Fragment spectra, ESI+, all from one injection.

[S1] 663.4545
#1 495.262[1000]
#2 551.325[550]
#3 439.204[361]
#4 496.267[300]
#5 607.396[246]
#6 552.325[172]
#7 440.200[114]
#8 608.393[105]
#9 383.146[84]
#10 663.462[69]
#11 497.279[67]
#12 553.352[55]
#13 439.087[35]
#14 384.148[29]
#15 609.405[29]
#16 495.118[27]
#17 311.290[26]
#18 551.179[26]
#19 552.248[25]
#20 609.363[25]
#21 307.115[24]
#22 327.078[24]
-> [M+H]+ of C42H63O4P, probably Tris(2,4-di-tert-butylphenyl)phosphate, CC(C)(C)c1ccc(OP(=O)(Oc2ccc(C(C)(C)C)cc2C(C)(C)C)Oc2ccc(C(C)(C)C)cc2C(C)(C)C)c(C(C)(C)C)c1. Likely class: Organic phosphoric acids and derivatives. Confidence 0.83. Retention time: 590 s.
Ranked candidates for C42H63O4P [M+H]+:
  Tris(2,4-di-tert-butylphenyl)phosphate, CC(C)(C)c1ccc(OP(=O)(Oc2ccc(C(C)(C)C)cc2C(C)(C)C)Oc2ccc(C(C)(C)C)cc2C(C)(C)C)c(C(C)(C)C)c1: 0.83
  none of these: 0.17
Fragment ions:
  439.204 = C26H32O4P+
  495.262 = C30H40O4P+
  497.279 = C30H42O4P+
  551.325 = C34H48O4P+
  607.396 = C38H56O4P+ (C4H8 lost)
  663.462 = C42H64O4P+ (precursor)

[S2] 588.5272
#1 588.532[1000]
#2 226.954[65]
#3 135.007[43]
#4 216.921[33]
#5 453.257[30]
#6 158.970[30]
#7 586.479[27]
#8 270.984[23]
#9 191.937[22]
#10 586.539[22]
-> Composition C36H71NNaO3+; not identified further. This ion alone may not settle the call. Retention time: 595 s.

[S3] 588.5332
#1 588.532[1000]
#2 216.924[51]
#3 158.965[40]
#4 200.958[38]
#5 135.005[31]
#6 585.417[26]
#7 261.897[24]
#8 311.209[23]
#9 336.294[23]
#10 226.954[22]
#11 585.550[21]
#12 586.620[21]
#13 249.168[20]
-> Tentative composition C38H70NO3+. This scan alone may not settle the call. Retention time: 596 s.

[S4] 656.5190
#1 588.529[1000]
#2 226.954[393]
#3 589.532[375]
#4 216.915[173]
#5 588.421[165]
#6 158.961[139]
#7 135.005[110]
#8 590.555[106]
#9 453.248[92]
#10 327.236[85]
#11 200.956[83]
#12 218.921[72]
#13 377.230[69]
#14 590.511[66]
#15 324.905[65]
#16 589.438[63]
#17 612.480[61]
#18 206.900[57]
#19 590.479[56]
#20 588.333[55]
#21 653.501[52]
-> Likely inorganic or metal-containing ion. This scan alone may not settle the call. Confidence 0.65. Retention time: 597 s.

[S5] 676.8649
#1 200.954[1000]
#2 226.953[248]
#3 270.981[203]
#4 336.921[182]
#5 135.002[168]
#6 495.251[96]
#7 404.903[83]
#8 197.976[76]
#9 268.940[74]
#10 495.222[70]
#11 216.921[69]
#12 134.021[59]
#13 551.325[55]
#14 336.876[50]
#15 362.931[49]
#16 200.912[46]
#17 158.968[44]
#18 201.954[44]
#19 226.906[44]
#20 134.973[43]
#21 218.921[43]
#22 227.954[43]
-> Likely inorganic or metal-containing ion. Confidence 0.80. Retention time: 598 s.

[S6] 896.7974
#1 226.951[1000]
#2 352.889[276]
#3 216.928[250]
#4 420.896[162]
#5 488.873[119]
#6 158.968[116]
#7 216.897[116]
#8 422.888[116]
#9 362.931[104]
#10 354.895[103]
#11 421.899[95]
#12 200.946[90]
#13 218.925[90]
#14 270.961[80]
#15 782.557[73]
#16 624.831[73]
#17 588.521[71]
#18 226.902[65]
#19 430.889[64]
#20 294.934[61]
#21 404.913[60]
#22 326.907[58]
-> Probably not a sample metabolite as such: salt cluster ion, C12H12O24ClNa14+. This scan alone may not settle the call. Confidence 0.83. Retention time: 600 s.

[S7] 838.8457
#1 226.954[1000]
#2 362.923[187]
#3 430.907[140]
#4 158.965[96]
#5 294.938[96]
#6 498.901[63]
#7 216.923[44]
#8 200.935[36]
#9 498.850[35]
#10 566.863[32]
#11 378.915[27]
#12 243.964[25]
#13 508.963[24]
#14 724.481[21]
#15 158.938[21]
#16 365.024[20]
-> Probably not a sample metabolite as such: salt cluster ion, C12H8O20F6Na11+. Confidence 0.89. Retention time: 603 s.

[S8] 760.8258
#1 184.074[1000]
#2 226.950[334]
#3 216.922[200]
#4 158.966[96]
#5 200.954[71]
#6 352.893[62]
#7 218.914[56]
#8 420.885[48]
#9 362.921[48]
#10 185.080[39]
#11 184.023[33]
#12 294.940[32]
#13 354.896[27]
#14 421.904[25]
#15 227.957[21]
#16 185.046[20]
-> Probably not a sample metabolite as such: salt cluster ion, C10H10O20ClNa12+. This scan alone may not settle the call. Confidence 0.71. Retention time: 605 s.

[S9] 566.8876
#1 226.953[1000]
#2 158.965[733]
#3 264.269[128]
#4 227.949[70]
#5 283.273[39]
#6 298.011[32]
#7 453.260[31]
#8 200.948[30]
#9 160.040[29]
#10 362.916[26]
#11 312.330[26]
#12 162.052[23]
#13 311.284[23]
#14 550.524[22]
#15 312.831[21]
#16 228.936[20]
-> Likely inorganic or metal-containing ion. Confidence 0.80. Retention time: 608 s.

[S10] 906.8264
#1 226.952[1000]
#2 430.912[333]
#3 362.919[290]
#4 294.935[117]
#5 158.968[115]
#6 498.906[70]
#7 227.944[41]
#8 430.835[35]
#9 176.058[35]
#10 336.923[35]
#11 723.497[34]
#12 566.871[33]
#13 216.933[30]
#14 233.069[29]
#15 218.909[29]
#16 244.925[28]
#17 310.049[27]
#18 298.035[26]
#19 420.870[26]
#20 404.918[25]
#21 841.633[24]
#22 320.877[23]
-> Probably not a sample metabolite as such: salt cluster ion, C13H9O22F6Na12+. This scan alone may not settle the call. Confidence 0.79. Retention time: 608 s.

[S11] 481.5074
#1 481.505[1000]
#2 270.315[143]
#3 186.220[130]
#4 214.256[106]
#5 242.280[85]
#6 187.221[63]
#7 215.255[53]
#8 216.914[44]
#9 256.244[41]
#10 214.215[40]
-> Tentative composition C31H65N2O+. This scan alone may not settle the call. Retention time: 610 s.

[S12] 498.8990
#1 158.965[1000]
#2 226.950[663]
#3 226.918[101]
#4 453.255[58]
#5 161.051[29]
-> Likely inorganic or metal-containing ion. This scan alone may not settle the call. Confidence 0.77. Retention time: 613 s.

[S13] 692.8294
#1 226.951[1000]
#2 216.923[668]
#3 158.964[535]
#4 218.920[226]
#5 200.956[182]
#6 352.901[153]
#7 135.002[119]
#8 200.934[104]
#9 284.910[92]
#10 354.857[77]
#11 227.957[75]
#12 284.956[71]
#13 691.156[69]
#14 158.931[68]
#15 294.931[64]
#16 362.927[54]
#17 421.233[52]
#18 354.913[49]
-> Likely inorganic or metal-containing ion. Confidence 0.80. Retention time: 617 s.

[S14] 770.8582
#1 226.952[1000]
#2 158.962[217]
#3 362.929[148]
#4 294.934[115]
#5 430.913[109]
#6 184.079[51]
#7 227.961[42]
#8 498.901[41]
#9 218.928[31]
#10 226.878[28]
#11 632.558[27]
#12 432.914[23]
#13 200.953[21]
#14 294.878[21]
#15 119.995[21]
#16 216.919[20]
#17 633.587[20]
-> Probably not a sample metabolite as such: salt cluster ion, C11H7O18F6Na10+. Confidence 0.90. Retention time: 618 s.

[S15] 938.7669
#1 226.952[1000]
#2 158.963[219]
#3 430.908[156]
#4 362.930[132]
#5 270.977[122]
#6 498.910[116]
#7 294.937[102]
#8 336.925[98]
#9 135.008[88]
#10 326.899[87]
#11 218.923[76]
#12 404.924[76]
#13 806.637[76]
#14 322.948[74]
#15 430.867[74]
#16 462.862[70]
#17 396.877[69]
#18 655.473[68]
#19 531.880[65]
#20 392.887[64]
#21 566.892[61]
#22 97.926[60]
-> Probably not a sample metabolite as such: salt cluster ion, C10H17O27P2Na10K2+. This scan alone may not settle the call. Confidence 0.67. Retention time: 619 s.

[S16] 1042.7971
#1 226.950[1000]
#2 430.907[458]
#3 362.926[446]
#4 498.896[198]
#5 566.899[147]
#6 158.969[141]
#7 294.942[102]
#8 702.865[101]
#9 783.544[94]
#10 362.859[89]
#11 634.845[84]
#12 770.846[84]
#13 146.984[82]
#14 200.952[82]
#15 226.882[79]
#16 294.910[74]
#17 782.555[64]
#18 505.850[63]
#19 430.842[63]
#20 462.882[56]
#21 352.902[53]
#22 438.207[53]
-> Probably not a sample metabolite as such: salt cluster ion, C12H19O31P2Na14+. Confidence 0.92. Retention time: 622 s.

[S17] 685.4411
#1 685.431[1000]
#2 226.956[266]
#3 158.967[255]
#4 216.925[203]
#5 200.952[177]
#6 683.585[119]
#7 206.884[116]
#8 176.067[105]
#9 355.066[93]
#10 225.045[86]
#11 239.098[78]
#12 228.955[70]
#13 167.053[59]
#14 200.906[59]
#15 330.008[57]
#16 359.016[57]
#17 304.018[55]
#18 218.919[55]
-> Likely siloxane background ion. This scan alone may not settle the call. Confidence 0.88. Retention time: 622 s.

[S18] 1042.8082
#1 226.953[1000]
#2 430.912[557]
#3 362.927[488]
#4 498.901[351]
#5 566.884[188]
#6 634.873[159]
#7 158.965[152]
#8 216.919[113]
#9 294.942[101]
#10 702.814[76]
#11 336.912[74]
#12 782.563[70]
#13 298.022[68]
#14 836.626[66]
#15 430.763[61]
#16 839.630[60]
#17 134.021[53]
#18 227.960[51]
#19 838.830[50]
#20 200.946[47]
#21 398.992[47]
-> Probably not a sample metabolite as such: salt cluster ion, C15H13O28F3Na15+. Confidence 0.95. Retention time: 623 s.

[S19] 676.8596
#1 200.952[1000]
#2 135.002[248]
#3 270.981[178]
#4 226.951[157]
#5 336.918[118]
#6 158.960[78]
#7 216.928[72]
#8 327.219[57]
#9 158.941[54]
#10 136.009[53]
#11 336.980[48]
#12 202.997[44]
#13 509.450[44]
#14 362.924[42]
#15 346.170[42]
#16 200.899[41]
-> Likely inorganic or metal-containing ion. Confidence 0.80. Retention time: 625 s.

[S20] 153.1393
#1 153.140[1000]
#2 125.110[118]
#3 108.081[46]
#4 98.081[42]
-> Tentative composition C9H17N2+. Retention time: 627 s.

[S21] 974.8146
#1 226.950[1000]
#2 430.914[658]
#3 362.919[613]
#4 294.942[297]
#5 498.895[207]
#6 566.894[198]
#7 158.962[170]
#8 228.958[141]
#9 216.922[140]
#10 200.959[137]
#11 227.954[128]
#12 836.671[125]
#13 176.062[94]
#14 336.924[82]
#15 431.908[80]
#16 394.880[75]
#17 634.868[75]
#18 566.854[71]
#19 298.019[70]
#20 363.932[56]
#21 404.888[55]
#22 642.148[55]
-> Tentative composition C63H108NO6+. Some main peaks are unassigned, so the spectrum may be mixed. Retention time: 633 s.

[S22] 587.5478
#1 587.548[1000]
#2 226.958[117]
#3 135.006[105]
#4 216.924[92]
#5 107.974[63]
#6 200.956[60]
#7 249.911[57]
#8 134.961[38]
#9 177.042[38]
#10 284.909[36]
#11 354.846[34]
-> Likely inorganic or metal-containing ion. Confidence 0.80. Retention time: 635 s.

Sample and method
Source given for the study: animalia
Mass spectrometer: maXis
Preparation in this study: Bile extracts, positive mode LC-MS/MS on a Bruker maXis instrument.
Method: positive mode LC-MS/MS, maXis
Material: bile
Title: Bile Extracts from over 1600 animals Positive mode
Tags: Bile Acids, Animals, Bile Salts
Repository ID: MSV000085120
